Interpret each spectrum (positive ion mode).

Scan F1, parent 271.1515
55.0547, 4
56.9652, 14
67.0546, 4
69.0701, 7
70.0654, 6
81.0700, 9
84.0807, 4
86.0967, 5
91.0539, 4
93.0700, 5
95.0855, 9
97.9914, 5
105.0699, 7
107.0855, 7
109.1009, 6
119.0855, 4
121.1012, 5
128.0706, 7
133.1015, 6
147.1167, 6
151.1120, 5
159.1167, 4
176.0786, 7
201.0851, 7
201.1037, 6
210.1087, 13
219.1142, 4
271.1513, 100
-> Reads as inorganic or metal-containing ion. This scan alone may not settle the call. Confidence 0.78. Retention 245 s.

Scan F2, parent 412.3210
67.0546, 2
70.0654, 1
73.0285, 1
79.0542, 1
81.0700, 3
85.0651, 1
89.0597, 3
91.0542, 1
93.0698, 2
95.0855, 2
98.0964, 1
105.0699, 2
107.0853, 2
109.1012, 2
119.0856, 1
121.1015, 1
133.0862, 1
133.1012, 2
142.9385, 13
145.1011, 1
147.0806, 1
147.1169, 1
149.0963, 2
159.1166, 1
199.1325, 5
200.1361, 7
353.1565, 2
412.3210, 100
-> By mass alone: 159.1166 C12H15+, 149.0963 C10H13O+, 147.1169 C11H15+, 145.1011 C11H13+, 119.0856 C9H11+, 109.1012 C8H13+, 107.0853 C8H11+, 105.0699 C8H9+, 98.0964 C6H12N+, 95.0855 C7H11+, 93.0698 C7H9+, 91.0542 C7H7+, 89.0597 C4H9O2+, 85.0651 C5H9O+, 81.0700 C6H9+, 79.0542 C6H7+, 73.0285 C3H5O2+, 70.0654 C4H8N+, 67.0546 C5H7+. Commonly read as 89.0597 (polyethylene glycol unit), though other structures fit. Retention 248 s.

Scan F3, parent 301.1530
79.0544, 5 = C6H7+
81.0700, 5 = C6H9+
84.0809, 2 = C5H10N+
86.0964, 2 = C5H12N+
89.0597, 6
93.0699, 7 = C7H9+
95.0855, 5 = C7H11+
105.0698, 2 = C8H9+
107.0855, 4 = C8H11+
109.1010, 2 = C8H13+
119.0854, 2 = C9H11+
120.0807, 3 = C8H10N+
121.1011, 12
123.1167, 2 = C9H15+
133.0859, 3
133.1010, 3
139.1116, 2 = C9H15O+
145.1013, 2 = C11H13+
149.0964, 3 = C10H13O+
159.1172, 2 = C12H15+
163.1118, 2 = C11H15O+
187.1480, 2 = C14H19+
241.1324, 3 = C15H17N2O+ (C2H4O2 lost)
242.1416, 3 = C15H18N2O+•
247.1691, 3
259.1436, 3 = C15H19N2O2+ (C2H2O lost)
273.1593, 18 = C16H21N2O2+ (CO lost)
301.1540, 100 = precursor
-> Tentative composition C17H21N2O3+. This scan alone may not settle the call. Confidence 0.74. Retention 248 s.
Chance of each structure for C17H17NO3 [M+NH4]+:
- Morphinone, CN1CCC23c4c5ccc(O)c4OC2C(=O)C=CC3C1C5 29%
- none of these 71%

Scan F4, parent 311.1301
143.1066, 42
144.1100, 6
258.1273, 8
259.1352, 100 = C19H17N+•
260.1382, 8
267.0799, 3
279.0805, 5
282.1037, 19 = C18H17ClN+ (CH3N lost)
294.1036, 37 = C19H17ClN+ (NH3 lost)
295.1071, 3
311.1299, 51 = precursor
-> [M+H]+ of C19H19ClN2, probably Desloratadine, Clc1ccc2c(c1)CCc1cccnc1C2=C1CCNCC1. Likely class: Benzazepines. Confidence 0.78. Retention 251 s.
Chance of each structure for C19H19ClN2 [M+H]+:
- Desloratadine, Clc1ccc2c(c1)CCc1cccnc1C2=C1CCNCC1 78%
- Clc1ccc2c(c1)CCc1ccncc1C2=C1CCNCC1 4%
- none of these 18%

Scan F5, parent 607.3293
67.0157, 4
73.0286, 14 = C3H5O2+
73.0650, 8 = C4H9O+
80.0545, 8
87.0441, 16 = C4H7O2+
89.0597, 100 = C4H9O2+
90.0629, 4
102.0675, 7
117.0909, 4
124.0815, 4
133.0858, 50
144.0769, 6
166.0878, 12
172.9427, 5
177.1121, 16 = C8H17O4+
180.1018, 27
188.1030, 7
190.9531, 5
210.1162, 4
221.1387, 4 = C10H21O5+
283.1745, 5 = C12H27O7+
303.1700, 6
315.1330, 4
317.1491, 25
358.1761, 25
359.1817, 13
447.3465, 4
607.3301, 64 = precursor
-> Tentative composition C29H51O13+. This scan alone may not settle the call. Confidence 0.85. Retention 247 s.
Chance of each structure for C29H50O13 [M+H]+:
- O=Cc1ccc(OCCOCCOCCOCCOCCOCCOCCOCCOCCOCCOCCO)cc1 15%
- none of these 85%

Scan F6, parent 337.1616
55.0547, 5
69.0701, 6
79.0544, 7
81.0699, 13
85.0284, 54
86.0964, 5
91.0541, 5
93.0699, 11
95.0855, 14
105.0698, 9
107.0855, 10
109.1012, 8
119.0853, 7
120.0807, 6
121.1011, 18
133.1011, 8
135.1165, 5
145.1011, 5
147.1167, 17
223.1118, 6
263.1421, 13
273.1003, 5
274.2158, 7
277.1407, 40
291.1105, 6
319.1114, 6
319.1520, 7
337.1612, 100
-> Formula candidates: C14H29N2O3S2+ (89% of fragment height); C16H26NaO6+ (80% of fragment height). If right, neutral C14H28N2O3S2, [M+H]+. Assuming C14H29N2O3S2+: fragments: 319.1520 C14H27N2O2S2+, 277.1407 C12H25N2OS2+, 263.1421 C11H23N2O3S+, 223.1118 C8H19N2O3S+, 147.1167 C11H15+, 145.1011 C11H13+, 135.1165 C10H15+, 120.0807 C8H10N+, 119.0853 C9H11+, 109.1012 C8H13+, 107.0855 C8H11+, 105.0698 C8H9+, 95.0855 C7H11+, 93.0699 C7H9+, 91.0541 C7H7+, 86.0964 C5H12N+, 85.0284 C4H5O2+, 81.0699 C6H9+, 79.0544 C6H7+, 69.0701 C5H9+, 55.0547 C4H7+. Neutral losses: H2O to 319.1520, C2H4O2 to 277.1407. Retention 248 s.

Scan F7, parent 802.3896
70.0654, 100 = C4H8N+
79.0544, 12 = C6H7+
81.0336, 22 = C5H5O+
83.0492, 11 = C5H7O+
87.0441, 11 = C4H7O2+
89.0597, 31
95.0491, 9 = C6H7O+
101.0710, 11 = C4H9N2O+
115.0500, 10 = C4H7N2O2+
125.0709, 70 = C6H9N2O+
130.0652, 11 = C9H8N+
132.0808, 14 = C9H10N+
133.0859, 14
159.0917, 45 = C10H11N2+
170.0601, 15 = C11H8NO+
183.1130, 17 = C9H15N2O2+
187.0865, 23 = C11H11N2O+
228.1342, 53 = C10H18N3O3+
229.1181, 34 = C10H17N2O4+
246.1231, 17 = C13H16N3O2+
246.1451, 23
256.1442, 65 = C15H18N3O+
274.1182, 26 = C14H16N3O3+
284.1389, 77 = C16H18N3O2+
298.1179, 9 = C16H16N3O3+
315.1440, 8
412.1977, 31
529.2764, 37 = C26H37N6O6+
-> Ion C40H52N9O9+, likely [M+H]+ of C40H51N9O9; structure open. This scan alone may not settle the call. Confidence 0.83. Retention 236 s.
Chance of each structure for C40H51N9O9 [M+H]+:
- CC(C)C(NC(=O)C(CCC(N)=O)NC(=O)C(Cc1c[nH]c2ccccc12)NC(=O)C1CCCN1C(=O)C(Cc1c[nH]c2ccccc12)NC(=O)C(N)CO)C(=O)O (in silico) 10%
- none of these 90%

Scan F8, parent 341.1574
57.0340, 5 = C3H5O+
67.0546, 3 = C5H7+
69.0702, 3 = C5H9+
73.0652, 3 = C4H9O+
79.0544, 9 = C6H7+
81.0700, 8 = C6H9+
83.0493, 2 = C5H7O+
83.0857, 5 = C6H11+
85.0649, 3 = C5H9O+
86.0966, 2
93.0699, 16 = C7H9+
95.0490, 2 = C6H7O+
95.0856, 8 = C7H11+
107.0856, 3 = C8H11+
109.0648, 8 = C7H9O+
109.1013, 3 = C8H13+
117.0545, 4 = C5H9O3+
121.1012, 31
139.0366, 21 = C5H8NaO3+
139.1118, 4 = C9H15O+
221.1151, 8 = C11H18NaO3+
228.0576, 8
281.1356, 37 = C13H22NaO5+ (C2H4O2 lost)
306.0677, 6
306.2055, 3
323.0935, 3
324.2169, 7
341.1572, 100 = precursor
-> Ion C15H26NaO7+, likely [M+Na]+ of C15H26O7; structure open. Confidence 0.79. Retention 243 s.

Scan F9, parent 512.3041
70.0655, 2 = C4H8N+
71.0495, 2
73.0286, 2
81.0700, 2
86.0965, 2
87.0441, 3 = C4H7O2+
89.0597, 13
95.0856, 3 = C7H11+
98.0965, 2
112.1120, 2
126.1276, 2
133.0860, 6
140.1070, 15 = C8H14NO+
161.1325, 3 = C12H17+
162.1278, 25 = C11H16N+
166.1228, 2
177.1128, 2
255.2106, 3 = C19H27+
378.3160, 6
396.3262, 31
397.3297, 3
414.3368, 62 = C27H44NO2+ (H2O4S lost)
415.3402, 6
432.3473, 30 = C27H46NO3+ (SO3 lost)
433.3499, 3
491.9297, 2
494.2926, 5 = C27H44NO5S+ (H2O lost)
512.3042, 100 = precursor
-> Tentative composition C27H46NO6S+. Confidence 0.69. Retention 229 s.

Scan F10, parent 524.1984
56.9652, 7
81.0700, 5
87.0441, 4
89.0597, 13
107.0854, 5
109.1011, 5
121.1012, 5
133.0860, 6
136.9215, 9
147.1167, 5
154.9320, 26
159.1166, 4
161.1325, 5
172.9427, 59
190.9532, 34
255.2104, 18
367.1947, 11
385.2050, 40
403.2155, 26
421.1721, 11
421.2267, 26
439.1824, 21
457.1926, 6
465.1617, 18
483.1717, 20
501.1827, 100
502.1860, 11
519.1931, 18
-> By mass alone: 147.1167 C11H15+, 107.0854 C8H11+, 89.0597 C4H9O2+. Retention 249 s.

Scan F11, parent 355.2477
69.0701, 24 = C5H9+
81.0700, 48 = C6H9+
85.0648, 24 = C5H9O+
91.0542, 31 = C7H7+
93.0699, 100 = C7H9+
95.0855, 52 = C7H11+
105.0699, 24 = C8H9+
107.0855, 35 = C8H11+
109.1012, 26 = C8H13+
111.0803, 21 = C7H11O+
119.0855, 36 = C9H11+
121.1011, 34
133.1011, 41
135.1167, 30 = C10H15+
145.1011, 31 = C11H13+
147.1168, 37 = C11H15+
149.1324, 23 = C11H17+
159.1169, 35 = C12H15+
161.1326, 32 = C12H17+
173.1325, 31 = C13H17+
175.1480, 21 = C13H19+
187.1480, 40 = C14H19+
275.1999, 33 = C18H27O2+ (C2H8O3 lost)
283.2047, 29 = C20H27O+ (H8O4 lost)
295.1145, 41
301.2154, 57 = C20H29O2+ (3 H2O lost)
309.2411, 22 = C19H33O3+ (CH2O2 lost)
337.2374, 75 = C20H33O4+ (H2O lost)
-> [M+H]+ of C20H34O5; a weak lead is CC1CCC2(CO)C(C(=O)O)=CCCC2C1(C)CCC(CO)CCO or something close to it. Confidence 0.50. Retention 245 s.
Chance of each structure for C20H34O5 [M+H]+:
- CC1CCC2(CO)C(C(=O)O)=CCCC2C1(C)CCC(CO)CCO 15%
- none of these 85%

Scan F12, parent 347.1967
81.0700, 4 = C6H9+
91.0542, 5 = C7H7+
93.0699, 21 = C7H9+
97.0647, 10 = C6H9O+
105.0698, 5 = C8H9+
107.0855, 8 = C8H11+
120.0808, 6 = C8H10N+
131.0855, 5 = C10H11+
133.1011, 16
149.0961, 37 = C10H13O+
150.0995, 8
151.1117, 19 = C10H15O+
162.0914, 4 = C10H12NO+
209.1171, 4
211.1328, 19 = C12H19O3+
228.1252, 4
241.1332, 4
243.1492, 6 = C15H19N2O+
245.1282, 11 = C14H17N2O2+
257.1646, 100 = C16H21N2O+ (C3H6O3 lost)
258.1680, 7
271.1536, 4
274.1671, 4
283.1435, 6 = C17H19N2O2+ (C2H8O2 lost)
286.1311, 5
301.1538, 33 = C17H21N2O3+ (C2H6O lost)
302.1609, 9
347.1966, 45 = precursor
-> Tentative composition C19H27N2O4+. This scan alone may not settle the call. Confidence 0.75. Retention 250 s.

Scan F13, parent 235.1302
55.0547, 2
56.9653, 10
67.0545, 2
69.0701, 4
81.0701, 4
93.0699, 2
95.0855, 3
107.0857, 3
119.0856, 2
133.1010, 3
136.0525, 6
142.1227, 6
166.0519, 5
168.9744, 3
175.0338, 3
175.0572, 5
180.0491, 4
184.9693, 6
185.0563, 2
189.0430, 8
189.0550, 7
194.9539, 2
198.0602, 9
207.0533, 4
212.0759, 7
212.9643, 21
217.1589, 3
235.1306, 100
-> Tentative composition C12H20NaO3+. This scan alone may not settle the call. Retention 233 s.

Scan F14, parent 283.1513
55.0547, 3 = C4H7+
56.9653, 3
57.0704, 4 = C4H9+
67.0545, 7 = C5H7+
69.0701, 4 = C5H9+
71.0494, 11 = C4H7O+
81.0700, 16 = C6H9+
83.0857, 3 = C6H11+
85.0648, 18 = C5H9O+
89.0597, 30 = C4H9O2+
93.0698, 4 = C7H9+
95.0856, 5 = C7H11+
97.1012, 3 = C7H13+
107.0855, 3 = C8H11+
109.1012, 3 = C8H13+
121.1011, 3
123.1168, 9 = C9H15+
133.0859, 12
133.1008, 3
135.1171, 3 = C10H15+
141.1273, 27 = C9H17O+
163.1106, 2
223.1310, 13 = C11H20NaO3+ (C2H4O2 lost)
236.9479, 4
247.1698, 5
259.0844, 6
259.9649, 4
283.1509, 100 = precursor
-> Tentative composition C13H24NaO5+. Confidence 0.83. Retention 244 s.

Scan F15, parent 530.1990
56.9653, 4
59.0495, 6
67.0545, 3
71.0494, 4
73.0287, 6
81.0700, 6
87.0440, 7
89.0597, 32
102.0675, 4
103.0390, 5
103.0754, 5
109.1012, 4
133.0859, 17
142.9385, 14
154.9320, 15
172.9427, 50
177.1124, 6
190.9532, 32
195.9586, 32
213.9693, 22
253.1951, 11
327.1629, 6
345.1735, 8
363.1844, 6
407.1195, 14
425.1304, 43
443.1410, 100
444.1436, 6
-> By mass alone: 103.0390 C4H7O3+, 89.0597 C4H9O2+, 87.0440 C4H7O2+, 81.0700 C6H9+, 73.0287 C3H5O2+, 59.0495 C3H7O+. Commonly read as 89.0597 (polyethylene glycol unit), though other structures fit. Retention 250 s.

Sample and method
Organism: Homo sapiens
Instrument: Q Exactive
Study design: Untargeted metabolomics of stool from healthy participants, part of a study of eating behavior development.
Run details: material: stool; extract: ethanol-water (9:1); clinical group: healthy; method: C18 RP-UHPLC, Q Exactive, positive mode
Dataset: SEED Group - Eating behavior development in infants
